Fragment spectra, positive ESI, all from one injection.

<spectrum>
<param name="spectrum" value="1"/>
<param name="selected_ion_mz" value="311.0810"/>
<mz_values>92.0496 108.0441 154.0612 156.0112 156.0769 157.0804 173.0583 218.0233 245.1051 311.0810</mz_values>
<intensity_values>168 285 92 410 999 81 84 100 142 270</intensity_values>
<ann>"C6H6N+ (*c1ccc(N)cc1)" "C6H6NO+" "C6H8N3O2+ (*Nc1cc(OC)nc(OC)n1)" "C6H6NO2S+ (*S(=O)(=O)c1ccc(N)cc1)" "C6H10N3O2+ (*Nc1cc(OC)nc(OC)n1)" "" "" "C6H8N3O4S+ (*S(=O)(=O)Nc1cc(OC)nc(OC)n1)" "" "precursor"</ann>
</spectrum>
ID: Likely Sulfadimethoxine, COc1cc(NS(=O)(=O)c2ccc(N)cc2)nc(OC)n1 (C12H14N4O4S, [M+H]+). Class: Benzene and substituted derivatives. Estimated probability 0.79. Retention 262 s.
Candidates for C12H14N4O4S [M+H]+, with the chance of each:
  Sulfadimethoxine, COc1cc(NS(=O)(=O)c2ccc(N)cc2)nc(OC)n1 (0.79)
  sulphamoprine, COc1cc(OC)nc(NS(=O)(=O)c2ccc(N)cc2)n1 (0.09)
  Sulfadoxine, COc1ncnc(NS(=O)(=O)c2ccc(N)cc2)c1OC (0.05)
  other (0.07)

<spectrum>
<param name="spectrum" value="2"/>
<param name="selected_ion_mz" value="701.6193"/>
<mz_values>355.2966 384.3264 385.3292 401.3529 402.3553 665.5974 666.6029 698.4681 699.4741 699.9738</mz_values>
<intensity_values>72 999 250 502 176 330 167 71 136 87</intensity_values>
<ann>"C20H39N2O3+" "C26H42NO+" "" "C26H45N2O+" "" "C44H77N2O2+ (loss of 2 H2O)" "C44H78N2O2+•" "" "" ""</ann>
</spectrum>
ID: Ion formula probably C44H81N2O4+. Class: Fatty Acyls. Estimated probability 0.67. Retention 576 s.
Candidates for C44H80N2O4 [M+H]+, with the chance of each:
  CCCCCCC(O)CCCCCCCCCCC(=O)NCc1cccc(CNC(=O)CCCCCCCCCCC(O)CCCCCC)c1 (0.28)
  CCCCCCC(O)CCCCCCCCCCC(=O)NCc1ccc(CNC(=O)CCCCCCCCCCC(O)CCCCCC)cc1 (0.17)
  CCCCCCCC(O)CCCCCCCCCC(=O)NCc1cccc(CNC(=O)CCCCCCCCCC(O)CCCCCCC)c1 (0.03)
  other (0.52)

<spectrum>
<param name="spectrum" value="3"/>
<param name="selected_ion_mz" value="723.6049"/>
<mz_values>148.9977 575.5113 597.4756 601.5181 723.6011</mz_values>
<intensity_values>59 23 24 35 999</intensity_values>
<ann>"" "" "C36H64NNaO4+•" "" "precursor"</ann>
</spectrum>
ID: Ion formula probably C44H80N2NaO4+. Another ion of the same compound would help confirm this. Estimated probability 0.65. Retention 577 s.

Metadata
MS platform: maXis
Preparation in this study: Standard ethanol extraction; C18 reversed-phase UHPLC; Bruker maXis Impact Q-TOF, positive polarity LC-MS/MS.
Sample: extract: ethanol; material: standard mix; run type: standard; method: C18 RP-UHPLC, positive mode, maXis Impact
Data set: GFOP - Food - Plate12 fruit vegetable
Accession: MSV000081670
